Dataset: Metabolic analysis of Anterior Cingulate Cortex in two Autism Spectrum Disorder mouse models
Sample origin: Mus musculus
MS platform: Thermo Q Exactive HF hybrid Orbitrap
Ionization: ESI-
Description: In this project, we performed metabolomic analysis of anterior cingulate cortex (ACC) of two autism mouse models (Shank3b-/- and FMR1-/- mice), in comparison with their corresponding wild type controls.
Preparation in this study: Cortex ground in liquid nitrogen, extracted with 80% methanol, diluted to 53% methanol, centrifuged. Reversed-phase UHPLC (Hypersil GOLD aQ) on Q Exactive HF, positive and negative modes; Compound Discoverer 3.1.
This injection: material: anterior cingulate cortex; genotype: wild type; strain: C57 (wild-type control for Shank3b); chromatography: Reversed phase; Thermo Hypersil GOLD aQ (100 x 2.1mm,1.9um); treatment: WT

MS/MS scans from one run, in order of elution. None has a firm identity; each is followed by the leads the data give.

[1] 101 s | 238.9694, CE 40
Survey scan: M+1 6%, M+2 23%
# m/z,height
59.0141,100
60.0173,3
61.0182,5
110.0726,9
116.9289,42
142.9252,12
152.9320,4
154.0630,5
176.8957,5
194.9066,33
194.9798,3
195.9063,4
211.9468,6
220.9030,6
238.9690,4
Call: Formula: undetermined. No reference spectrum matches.

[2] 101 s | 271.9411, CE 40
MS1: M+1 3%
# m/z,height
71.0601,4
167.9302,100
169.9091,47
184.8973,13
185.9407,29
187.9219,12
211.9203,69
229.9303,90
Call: Likely inorganic or metal-containing ion. (p = 0.80)

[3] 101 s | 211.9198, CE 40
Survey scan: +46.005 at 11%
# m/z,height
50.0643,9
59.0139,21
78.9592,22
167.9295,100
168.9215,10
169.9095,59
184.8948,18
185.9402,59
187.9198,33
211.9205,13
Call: Likely inorganic or metal-containing ion. (p = 0.80)

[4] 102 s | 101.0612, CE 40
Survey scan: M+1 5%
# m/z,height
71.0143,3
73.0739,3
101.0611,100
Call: Ion C5H9O2-, likely [M-H]- of C5H10O2; structure open. This scan alone may not settle the call. (p = 0.72).
Candidates for C5H10O2 [M-H]-, with the chance of each: isovalerate, CC(C)CC(=O)O: 28%; 2-methylbutanoate, CCC(C)C(=O)O: 8%; 1-Hydroxy-2-pentanone, CCCC(=O)CO: 5%; not listed: 59%

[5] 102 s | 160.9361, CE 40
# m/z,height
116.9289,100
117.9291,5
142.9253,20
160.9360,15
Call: Likely inorganic or metal-containing ion. (p = 0.80)

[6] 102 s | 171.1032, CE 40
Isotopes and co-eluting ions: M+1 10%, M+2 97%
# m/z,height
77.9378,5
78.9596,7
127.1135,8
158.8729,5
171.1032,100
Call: Mass differences fit CO2 to 127.1135. Composition C9H15O3-; not identified further.

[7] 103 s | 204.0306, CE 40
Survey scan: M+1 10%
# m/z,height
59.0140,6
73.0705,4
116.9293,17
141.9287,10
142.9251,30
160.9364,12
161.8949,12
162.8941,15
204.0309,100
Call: Likely inorganic or metal-containing ion. (p = 0.80)

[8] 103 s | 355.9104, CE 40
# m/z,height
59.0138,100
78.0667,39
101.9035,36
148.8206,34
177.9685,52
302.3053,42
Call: Likely inorganic or metal-containing ion. This scan alone may not settle the call. (p = 0.78)

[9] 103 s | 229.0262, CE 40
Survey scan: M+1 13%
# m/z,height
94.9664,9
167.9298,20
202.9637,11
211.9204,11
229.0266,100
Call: Likely inorganic or metal-containing ion. (p = 0.65)

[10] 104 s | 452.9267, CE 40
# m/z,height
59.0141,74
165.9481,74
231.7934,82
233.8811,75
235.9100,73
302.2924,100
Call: Likely inorganic or metal-containing ion. (p = 0.65)

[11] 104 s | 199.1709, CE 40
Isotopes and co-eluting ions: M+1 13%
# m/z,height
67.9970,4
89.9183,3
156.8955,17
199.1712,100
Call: Composition C12H23O2-; not identified further.

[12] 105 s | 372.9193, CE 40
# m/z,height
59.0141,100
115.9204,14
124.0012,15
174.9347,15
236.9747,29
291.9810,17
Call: Formula: undetermined. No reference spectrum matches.

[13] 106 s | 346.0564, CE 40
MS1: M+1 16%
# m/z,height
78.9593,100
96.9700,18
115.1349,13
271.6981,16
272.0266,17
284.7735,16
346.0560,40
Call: Main product ions: 96.9700 H2O4P-, 78.9593 O3P-. [M-H]- of C10H14N5O7P; best candidate, uncertain: adenosine 5'-monophosphate, Nc1ncnc2c1ncn2C1OC(COP(=O)(O)O)C(O)C1O. (p = 0.55).
Candidates for C10H14N5O7P [M-H]-, with the chance of each: adenosine 5'-monophosphate, Nc1ncnc2c1ncn2C1OC(COP(=O)(O)O)C(O)C1O: 55%; not listed: 45%

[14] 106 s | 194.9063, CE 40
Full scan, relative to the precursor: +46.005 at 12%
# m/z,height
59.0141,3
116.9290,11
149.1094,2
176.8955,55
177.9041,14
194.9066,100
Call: Likely inorganic or metal-containing ion. (p = 0.80)

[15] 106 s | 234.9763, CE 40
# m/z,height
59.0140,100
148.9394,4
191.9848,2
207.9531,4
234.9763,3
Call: Candidate ion formulas, none certain: C6H4ClN2O6- 0.11. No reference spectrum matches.

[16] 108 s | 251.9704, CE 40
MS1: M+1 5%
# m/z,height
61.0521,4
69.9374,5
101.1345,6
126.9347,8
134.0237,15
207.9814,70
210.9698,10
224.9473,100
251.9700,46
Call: Likely inorganic or metal-containing ion. (p = 0.80)
